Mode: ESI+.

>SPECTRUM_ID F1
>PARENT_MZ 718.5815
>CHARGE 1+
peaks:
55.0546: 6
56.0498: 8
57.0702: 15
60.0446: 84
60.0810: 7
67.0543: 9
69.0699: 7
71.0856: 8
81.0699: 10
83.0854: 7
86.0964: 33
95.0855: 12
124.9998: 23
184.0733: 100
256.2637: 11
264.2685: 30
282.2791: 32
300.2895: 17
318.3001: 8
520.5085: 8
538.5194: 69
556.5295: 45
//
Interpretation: Neutral losses: C6H10O5 to 556.5295, C6H12O6 to 538.5194. By mass alone: 95.0855 C7H11+, 86.0964 C5H12N+, 83.0854 C6H11+, 81.0699 C6H9+, 71.0856 C5H11+, 69.0699 C5H9+, 67.0543 C5H7+, 60.0810 C3H10N+, 60.0446 C2H6NO+, 57.0702 C4H9+, 56.0498 C3H6N+, 55.0546 C4H7+. No formula scored well. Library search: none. Observed at 227 s.

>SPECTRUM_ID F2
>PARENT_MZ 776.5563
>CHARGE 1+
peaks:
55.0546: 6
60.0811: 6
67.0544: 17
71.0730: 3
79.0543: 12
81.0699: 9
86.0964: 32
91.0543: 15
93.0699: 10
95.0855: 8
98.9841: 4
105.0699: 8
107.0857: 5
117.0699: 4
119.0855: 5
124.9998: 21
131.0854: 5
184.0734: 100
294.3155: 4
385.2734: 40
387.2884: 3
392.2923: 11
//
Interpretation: Best ion formula, uncertain: C45H79NO7P+. Observed at 232 s.
Annotated peaks: 55.0546 = C4H7+; 60.0811 = C3H10N+; 67.0544 = C5H7+; 79.0543 = C6H7+; 81.0699 = C6H9+; 86.0964 = C5H12N+; 91.0543 = C7H7+; 93.0699 = C7H9+; 95.0855 = C7H11+; 105.0699 = C8H9+; 107.0857 = C8H11+; 117.0699 = C9H9+; 119.0855 = C9H11+; 124.9998 = C2H6O4P+; 131.0854 = C10H11+; 184.0734 = C5H15NO4P+; 294.3155 = C20H40N+; 385.2734 = C25H37O3+; 392.2923 = C20H43NO4P+

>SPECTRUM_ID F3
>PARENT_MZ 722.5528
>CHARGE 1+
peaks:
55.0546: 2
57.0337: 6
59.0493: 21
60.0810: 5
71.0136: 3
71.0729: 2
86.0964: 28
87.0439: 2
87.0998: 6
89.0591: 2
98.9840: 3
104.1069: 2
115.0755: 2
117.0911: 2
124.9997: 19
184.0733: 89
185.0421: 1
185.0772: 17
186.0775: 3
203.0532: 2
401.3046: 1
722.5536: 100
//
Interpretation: By mass alone: 86.0964 C5H12N+, 60.0810 C3H10N+, 59.0493 C3H7O+, 57.0337 C3H5O+. No formula scored well. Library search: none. Observed at 235 s.

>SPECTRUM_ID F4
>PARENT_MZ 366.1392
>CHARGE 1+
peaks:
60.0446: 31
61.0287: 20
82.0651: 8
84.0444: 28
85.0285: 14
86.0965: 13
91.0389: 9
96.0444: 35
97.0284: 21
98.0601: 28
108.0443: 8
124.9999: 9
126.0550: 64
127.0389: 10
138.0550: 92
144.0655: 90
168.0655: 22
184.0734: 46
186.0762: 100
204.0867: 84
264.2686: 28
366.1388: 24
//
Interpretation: Neutral losses: C6H10O5 to 204.0867, C6H12O6 to 186.0762. By mass alone: 168.0655 C8H10NO3+, 144.0655 C6H10NO3+, 138.0550 C7H8NO2+, 127.0389 C6H7O3+, 126.0550 C6H8NO2+, 108.0443 C6H6NO+, 98.0601 C5H8NO+, 97.0284 C5H5O2+, 96.0444 C5H6NO+, 91.0389 C3H7O3+, 86.0965 C5H12N+, 85.0285 C4H5O2+, 84.0444 C4H6NO+, 82.0651 C5H8N+, 61.0287 C2H5O2+, 60.0446 C2H6NO+. Commonly read as 84.0444 (glutamate or glutamine fragment), though other structures fit. No formula scored well. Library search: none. Observed at 223 s.

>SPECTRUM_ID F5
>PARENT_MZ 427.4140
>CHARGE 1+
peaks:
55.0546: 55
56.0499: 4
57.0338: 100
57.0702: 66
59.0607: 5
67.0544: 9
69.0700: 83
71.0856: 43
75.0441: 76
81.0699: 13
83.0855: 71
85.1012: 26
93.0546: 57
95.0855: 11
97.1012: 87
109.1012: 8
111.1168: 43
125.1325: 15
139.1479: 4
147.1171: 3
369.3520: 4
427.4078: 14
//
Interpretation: Tentatively the lipid MG O-24:1 (C27H54O3, [M+H]+). Observed at 239 s.
Annotated peaks: 55.0546 = C4H7+; 57.0338 = C3H5O+; 57.0702 = C4H9+; 67.0544 = C5H7+; 69.0700 = C5H9+; 71.0856 = C5H11+; 75.0441 = C3H7O2+; 81.0699 = C6H9+; 83.0855 = C6H11+; 85.1012 = C6H13+; 93.0546 = C3H9O3+; 95.0855 = C7H11+; 97.1012 = C7H13+; 109.1012 = C8H13+; 111.1168 = C8H15+; 125.1325 = C9H17+

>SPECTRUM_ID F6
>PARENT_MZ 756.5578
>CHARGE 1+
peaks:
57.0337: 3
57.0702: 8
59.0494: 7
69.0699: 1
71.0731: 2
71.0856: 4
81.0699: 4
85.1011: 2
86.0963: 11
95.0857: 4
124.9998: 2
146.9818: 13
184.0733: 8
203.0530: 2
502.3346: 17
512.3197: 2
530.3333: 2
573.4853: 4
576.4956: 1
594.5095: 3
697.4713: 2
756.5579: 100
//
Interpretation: By mass alone: 95.0857 C7H11+, 86.0963 C5H12N+, 85.1011 C6H13+, 81.0699 C6H9+, 71.0856 C5H11+, 69.0699 C5H9+, 59.0494 C3H7O+, 57.0702 C4H9+, 57.0337 C3H5O+. No formula scored well. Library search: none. Observed at 224 s.

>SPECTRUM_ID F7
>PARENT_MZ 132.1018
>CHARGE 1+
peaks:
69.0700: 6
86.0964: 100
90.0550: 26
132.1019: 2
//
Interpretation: [M+H]+ of C6H13NO2; a weak lead is Leucine, CC(C)CC(N)C(=O)O or something close to it. Observed at 242 s.
Annotated peaks: 69.0700 = C5H9+ (CH5NO2 lost); 86.0964 = C5H12N+ (CH2O2 lost); 90.0550 = C3H8NO2+ (C3H6 lost); 132.1019 = precursor
Ranked candidates for C6H13NO2 [M+H]+: Leucine, CC(C)CC(N)C(=O)O, p=0.55; Isoleucine, CCC(C)C(N)C(=O)O, p=0.06; other, p=0.39

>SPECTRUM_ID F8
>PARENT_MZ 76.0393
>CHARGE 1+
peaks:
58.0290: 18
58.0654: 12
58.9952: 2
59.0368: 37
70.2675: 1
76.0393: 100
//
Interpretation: Ion C2H6NO2+, likely [M+H]+ of C2H5NO2; structure open. Observed at 236 s.
Annotated peaks: 58.0290 = C2H4NO+ (H2O lost); 76.0393 = precursor
Ranked candidates for C2H5NO2 [M+H]+: aci-nitroethane, CC=[N+]([O-])O, p=0.22; Acetohydroxamic acid, CC(=O)NO, p=0.11; N-hydroxy-N-methylformamide, CN(O)C=O, p=0.04; N-methoxymethanimine oxide, C=[N+]([O-])OC, p=0.03; other, p=0.60

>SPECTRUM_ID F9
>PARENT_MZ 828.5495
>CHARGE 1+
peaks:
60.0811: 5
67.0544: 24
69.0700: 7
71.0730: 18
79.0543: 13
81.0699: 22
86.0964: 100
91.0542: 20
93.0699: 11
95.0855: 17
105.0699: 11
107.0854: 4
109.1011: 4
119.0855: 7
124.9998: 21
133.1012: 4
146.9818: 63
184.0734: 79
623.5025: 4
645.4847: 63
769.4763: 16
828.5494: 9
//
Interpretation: Ion C46H80NNaO8P+, likely [M+Na]+ of C46H80NO8P; structure open. Likely class: Glycerophospholipids. Observed at 243 s.
Annotated peaks: 60.0811 = C3H10N+; 67.0544 = C5H7+; 69.0700 = C5H9+; 79.0543 = C6H7+; 81.0699 = C6H9+; 86.0964 = C5H12N+; 91.0542 = C7H7+; 93.0699 = C7H9+; 95.0855 = C7H11+; 105.0699 = C8H9+; 107.0854 = C8H11+; 109.1011 = C8H13+; 119.0855 = C9H11+; 133.1012 = C10H13+; 146.9818 = C2H5NaO4P+; 769.4763 = C43H71NaO8P+ (C3H9N lost); 828.5494 = precursor

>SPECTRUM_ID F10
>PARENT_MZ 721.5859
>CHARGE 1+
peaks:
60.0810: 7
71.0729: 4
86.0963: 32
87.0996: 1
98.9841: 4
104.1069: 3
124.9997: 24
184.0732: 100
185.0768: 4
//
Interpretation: Candidate ion formulas, none certain: C39H82N2O7P+ 0.57. The first would be C39H81N2O7P as [M+H]+. Under C39H82N2O7P+: fragment formulas: 184.0732 C5H15NO4P+, 124.9997 C2H6O4P+, 86.0963 C5H12N+, 60.0810 C3H10N+. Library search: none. Observed at 241 s.

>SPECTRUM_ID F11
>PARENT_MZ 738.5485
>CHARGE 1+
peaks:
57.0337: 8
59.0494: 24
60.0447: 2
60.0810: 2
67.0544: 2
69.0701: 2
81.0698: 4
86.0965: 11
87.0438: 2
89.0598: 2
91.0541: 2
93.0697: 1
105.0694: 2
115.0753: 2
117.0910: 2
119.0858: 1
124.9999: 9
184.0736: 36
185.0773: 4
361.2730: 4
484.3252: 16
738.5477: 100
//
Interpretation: By mass alone: 117.0910 C6H13O2+, 115.0753 C6H11O2+, 91.0541 C7H7+, 89.0598 C4H9O2+, 86.0965 C5H12N+, 81.0698 C6H9+, 67.0544 C5H7+, 59.0494 C3H7O+, 57.0337 C3H5O+. Candidate ion formulas, none certain: C40H77NNaO9+ 0.29. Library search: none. Observed at 230 s.

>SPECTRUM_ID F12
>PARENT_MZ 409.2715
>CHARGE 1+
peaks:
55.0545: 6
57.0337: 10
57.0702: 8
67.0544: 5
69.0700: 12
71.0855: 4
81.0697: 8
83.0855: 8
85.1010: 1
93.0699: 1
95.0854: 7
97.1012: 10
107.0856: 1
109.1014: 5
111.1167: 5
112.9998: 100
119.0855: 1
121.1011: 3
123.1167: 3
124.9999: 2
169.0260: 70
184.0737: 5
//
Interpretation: Ion C20H42O6P+, likely [M+H]+ of C20H41O6P; structure open. Observed at 236 s.
Annotated peaks: 55.0545 = C4H7+; 57.0337 = C3H5O+; 57.0702 = C4H9+; 67.0544 = C5H7+; 69.0700 = C5H9+; 71.0855 = C5H11+; 81.0697 = C6H9+; 83.0855 = C6H11+; 95.0854 = C7H11+; 97.1012 = C7H13+; 109.1014 = C8H13+; 111.1167 = C8H15+; 112.9998 = CH6O4P+; 169.0260 = C4H10O5P+
Ranked candidates for C20H41O6P [M+H]+: CCCCCCCCCCCCCCCC1OCC(COP(=O)(O)OC)O1 (in silico), p=0.19; other, p=0.81

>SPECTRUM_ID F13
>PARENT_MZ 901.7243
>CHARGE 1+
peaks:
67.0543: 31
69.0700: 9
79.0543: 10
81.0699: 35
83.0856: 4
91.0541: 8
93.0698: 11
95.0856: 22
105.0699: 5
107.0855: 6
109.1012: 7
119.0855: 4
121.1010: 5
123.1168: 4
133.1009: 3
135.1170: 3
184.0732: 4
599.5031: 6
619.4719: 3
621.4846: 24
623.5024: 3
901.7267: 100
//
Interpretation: Best ion formula, uncertain: C57H98NaO6+. Observed at 244 s.
Annotated peaks: 67.0543 = C5H7+; 69.0700 = C5H9+; 79.0543 = C6H7+; 81.0699 = C6H9+; 83.0856 = C6H11+; 91.0541 = C7H7+; 93.0698 = C7H9+; 95.0856 = C7H11+; 105.0699 = C8H9+; 107.0855 = C8H11+; 109.1012 = C8H13+; 119.0855 = C9H11+; 121.1010 = C9H13+; 123.1168 = C9H15+; 133.1009 = C10H13+; 135.1170 = C10H15+; 184.0732 = C9H12O4+•; 621.4846 = C39H66NaO4+; 901.7267 = precursor

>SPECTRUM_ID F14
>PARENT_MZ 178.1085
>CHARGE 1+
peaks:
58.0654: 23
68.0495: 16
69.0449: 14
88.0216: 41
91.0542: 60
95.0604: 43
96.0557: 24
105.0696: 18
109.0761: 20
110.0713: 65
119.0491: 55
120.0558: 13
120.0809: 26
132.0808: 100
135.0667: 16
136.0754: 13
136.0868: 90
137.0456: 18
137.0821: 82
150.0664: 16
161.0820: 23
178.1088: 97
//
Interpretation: The ion is C8H12N5+. Observed at 228 s.
Annotated peaks: 58.0654 = C3H8N+; 68.0495 = C4H6N+; 69.0449 = C3H5N2+; 95.0604 = C5H7N2+ (C3H5N3 lost); 96.0557 = C4H6N3+ (C4H6N2 lost); 109.0761 = C6H9N2+ (C2H3N3 lost); 110.0713 = C5H8N3+ (C3H4N2 lost); 120.0558 = C6H6N3+ (C2H6N2 lost); 135.0667 = C6H7N4+ (C2H5N lost); 136.0868 = C7H10N3+ (CH2N2 lost); 137.0821 = C6H9N4+ (C2H3N lost); 161.0820 = C8H9N4+ (NH3 lost); 178.1088 = precursor

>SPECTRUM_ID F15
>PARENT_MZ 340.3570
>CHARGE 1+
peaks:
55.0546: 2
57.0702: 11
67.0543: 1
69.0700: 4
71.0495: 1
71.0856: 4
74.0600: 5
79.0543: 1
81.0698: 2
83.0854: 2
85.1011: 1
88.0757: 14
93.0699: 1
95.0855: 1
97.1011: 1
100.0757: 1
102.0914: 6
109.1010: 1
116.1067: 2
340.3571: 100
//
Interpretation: [M+H]+ of C22H45NO; a weak lead is Docosanamide, CCCCCCCCCCCCCCCCCCCCCC(N)=O or something close to it. Observed at 226 s.
Annotated peaks: 55.0546 = C4H7+; 57.0702 = C4H9+; 67.0543 = C5H7+; 69.0700 = C5H9+; 71.0495 = C4H7O+; 71.0856 = C5H11+; 74.0600 = C3H8NO+; 79.0543 = C6H7+; 81.0698 = C6H9+; 83.0854 = C6H11+; 85.1011 = C6H13+; 88.0757 = C4H10NO+; 95.0855 = C7H11+; 97.1011 = C7H13+; 100.0757 = C5H10NO+; 102.0914 = C5H12NO+; 116.1067 = C6H14NO+; 340.3571 = precursor
Ranked candidates for C22H45NO [M+H]+: Docosanamide, CCCCCCCCCCCCCCCCCCCCCC(N)=O, p=0.65; other, p=0.35

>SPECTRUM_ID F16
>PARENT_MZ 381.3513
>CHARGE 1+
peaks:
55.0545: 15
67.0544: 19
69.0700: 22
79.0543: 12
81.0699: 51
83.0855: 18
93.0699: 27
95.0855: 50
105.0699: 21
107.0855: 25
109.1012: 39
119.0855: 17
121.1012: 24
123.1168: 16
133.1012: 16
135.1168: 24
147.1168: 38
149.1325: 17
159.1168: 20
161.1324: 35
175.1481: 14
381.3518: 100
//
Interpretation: Ion C28H45+, likely [M+H-H2O]+ of C28H46O; structure open. Likely class: Steroids and steroid derivatives. Observed at 234 s.
Annotated peaks: 55.0545 = C4H7+; 67.0544 = C5H7+; 69.0700 = C5H9+; 79.0543 = C6H7+; 81.0699 = C6H9+; 83.0855 = C6H11+; 93.0699 = C7H9+; 95.0855 = C7H11+; 105.0699 = C8H9+; 107.0855 = C8H11+; 109.1012 = C8H13+; 119.0855 = C9H11+; 121.1012 = C9H13+; 123.1168 = C9H15+; 133.1012 = C10H13+; 135.1168 = C10H15+; 147.1168 = C11H15+; 149.1325 = C11H17+; 159.1168 = C12H15+; 161.1324 = C12H17+; 175.1481 = C13H19+; 381.3518 = precursor
Ranked candidates for C28H46O [M+H-H2O]+: 24-Methylenecholesterol, C=C(CCC(C)C1CCC2C3CC=C4CC(O)CCC4(C)C3CCC12C)C(C)C, p=0.12; other, p=0.88

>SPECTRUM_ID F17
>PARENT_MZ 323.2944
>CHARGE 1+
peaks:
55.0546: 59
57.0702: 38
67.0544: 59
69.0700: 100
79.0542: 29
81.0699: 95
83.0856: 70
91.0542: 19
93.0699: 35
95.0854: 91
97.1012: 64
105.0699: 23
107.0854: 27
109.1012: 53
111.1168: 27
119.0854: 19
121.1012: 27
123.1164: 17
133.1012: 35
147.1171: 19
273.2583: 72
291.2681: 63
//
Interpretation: Tentatively the lipid FA 20:1;O methyl ester (C21H40O3, [M+H-H2O]+). Observed at 227 s.
Annotated peaks: 55.0546 = C4H7+; 57.0702 = C4H9+; 67.0544 = C5H7+; 69.0700 = C5H9+; 79.0542 = C6H7+; 81.0699 = C6H9+; 83.0856 = C6H11+; 91.0542 = C7H7+; 93.0699 = C7H9+; 95.0854 = C7H11+; 97.1012 = C7H13+; 105.0699 = C8H9+; 107.0854 = C8H11+; 109.1012 = C8H13+; 111.1168 = C8H15+; 119.0854 = C9H11+; 121.1012 = C9H13+; 123.1164 = C9H15+; 133.1012 = C10H13+; 147.1171 = C11H15+; 273.2583 = C20H33+ (CH6O2 lost); 291.2681 = C20H35O+ (CH4O lost)

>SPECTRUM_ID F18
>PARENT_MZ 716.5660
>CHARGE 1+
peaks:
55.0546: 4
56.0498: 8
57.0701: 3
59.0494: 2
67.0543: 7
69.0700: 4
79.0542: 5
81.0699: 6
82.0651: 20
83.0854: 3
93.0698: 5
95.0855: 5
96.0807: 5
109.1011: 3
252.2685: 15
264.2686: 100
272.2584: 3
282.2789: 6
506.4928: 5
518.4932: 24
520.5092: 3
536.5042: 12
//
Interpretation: Probably HexCer 34:1;O3, C40H77NO9, as [M+H]+. Observed at 230 s.
Annotated peaks: 55.0546 = C4H7+; 56.0498 = C3H6N+; 67.0543 = C5H7+; 79.0542 = C6H7+; 81.0699 = C6H9+; 82.0651 = C5H8N+; 93.0698 = C7H9+; 95.0855 = C7H11+; 96.0807 = C6H10N+; 252.2685 = C17H34N+; 264.2686 = C18H34N+; 282.2789 = C18H36NO+; 506.4928 = C33H64NO2+; 518.4932 = C34H64NO2+; 536.5042 = C34H66NO3+

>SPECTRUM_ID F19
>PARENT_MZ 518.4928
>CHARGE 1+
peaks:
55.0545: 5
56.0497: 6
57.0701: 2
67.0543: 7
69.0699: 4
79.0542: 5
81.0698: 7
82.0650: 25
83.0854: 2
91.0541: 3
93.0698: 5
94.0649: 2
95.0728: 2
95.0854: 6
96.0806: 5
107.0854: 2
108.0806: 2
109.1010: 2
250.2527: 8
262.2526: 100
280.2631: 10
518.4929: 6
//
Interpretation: Tentatively the lipid Cer 34:2;O2 (C34H65NO3, [M+H-H2O]+). Observed at 240 s.
Annotated peaks: 55.0545 = C4H7+; 56.0497 = C3H6N+; 67.0543 = C5H7+; 79.0542 = C6H7+; 81.0698 = C6H9+; 82.0650 = C5H8N+; 93.0698 = C7H9+; 95.0854 = C7H11+; 96.0806 = C6H10N+; 250.2527 = C17H32N+; 262.2526 = C18H32N+; 280.2631 = C18H34NO+; 518.4929 = precursor

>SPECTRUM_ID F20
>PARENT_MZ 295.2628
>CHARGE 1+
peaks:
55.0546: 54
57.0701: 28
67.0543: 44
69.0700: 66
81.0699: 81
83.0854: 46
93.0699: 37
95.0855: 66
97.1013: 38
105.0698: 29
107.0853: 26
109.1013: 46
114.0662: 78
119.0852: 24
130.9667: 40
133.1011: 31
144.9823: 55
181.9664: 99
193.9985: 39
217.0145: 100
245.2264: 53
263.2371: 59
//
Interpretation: The ion is C19H35O2+. Observed at 237 s.
Annotated peaks: 55.0546 = C4H7+; 57.0701 = C4H9+; 67.0543 = C5H7+; 69.0700 = C5H9+; 81.0699 = C6H9+; 83.0854 = C6H11+; 93.0699 = C7H9+; 95.0855 = C7H11+; 97.1013 = C7H13+; 105.0698 = C8H9+; 107.0853 = C8H11+; 109.1013 = C8H13+; 119.0852 = C9H11+; 133.1011 = C10H13+; 245.2264 = C18H29+ (CH6O2 lost); 263.2371 = C18H31O+ (CH4O lost)

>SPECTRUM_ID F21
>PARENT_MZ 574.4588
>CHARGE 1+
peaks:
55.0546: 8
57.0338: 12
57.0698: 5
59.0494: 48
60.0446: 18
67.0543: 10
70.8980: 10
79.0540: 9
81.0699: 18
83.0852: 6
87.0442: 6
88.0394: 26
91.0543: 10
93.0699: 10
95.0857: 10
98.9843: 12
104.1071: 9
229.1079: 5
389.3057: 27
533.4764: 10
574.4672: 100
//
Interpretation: By mass alone: 104.1071 C5H14NO+, 95.0857 C7H11+, 93.0699 C7H9+, 91.0543 C7H7+, 88.0394 C3H6NO2+, 87.0442 C4H7O2+, 83.0852 C6H11+, 81.0699 C6H9+, 79.0540 C6H7+, 67.0543 C5H7+, 60.0446 C2H6NO+, 59.0494 C3H7O+, 57.0698 C4H9+, 57.0338 C3H5O+, 55.0546 C4H7+. Commonly read as 104.1071 (choline), 91.0543 (benzyl or tropylium), though other structures fit. Candidate ion formulas, none certain: C32H65NO5P+ 0.22. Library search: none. Observed at 242 s.

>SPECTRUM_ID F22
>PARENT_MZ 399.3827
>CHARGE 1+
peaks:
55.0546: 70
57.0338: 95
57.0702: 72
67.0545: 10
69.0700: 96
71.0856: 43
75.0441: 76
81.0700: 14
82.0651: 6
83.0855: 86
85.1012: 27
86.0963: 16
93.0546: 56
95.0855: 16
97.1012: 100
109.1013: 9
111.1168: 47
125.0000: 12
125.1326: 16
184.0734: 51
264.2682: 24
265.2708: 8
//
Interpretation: By mass alone: 125.1326 C9H17+, 111.1168 C8H15+, 109.1013 C8H13+, 97.1012 C7H13+, 95.0855 C7H11+, 93.0546 C3H9O3+, 86.0963 C5H12N+, 85.1012 C6H13+, 83.0855 C6H11+, 82.0651 C5H8N+, 81.0700 C6H9+, 75.0441 C3H7O2+, 71.0856 C5H11+, 69.0700 C5H9+, 67.0545 C5H7+, 57.0702 C4H9+, 57.0338 C3H5O+, 55.0546 C4H7+. No formula scored well. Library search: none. Observed at 224 s.

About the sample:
Organism: Mus musculus
MS platform: Q Exactive
Time: 12 days post infection
Method: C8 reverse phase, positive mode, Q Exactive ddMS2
Setting: ileum
Material: small intestine tissue
Health: Chagas disease
Treatment: Trypanosoma cruzi infection
Distance from anus: 10 cm
Data set: Mice GIMap Small-Intestine Positive
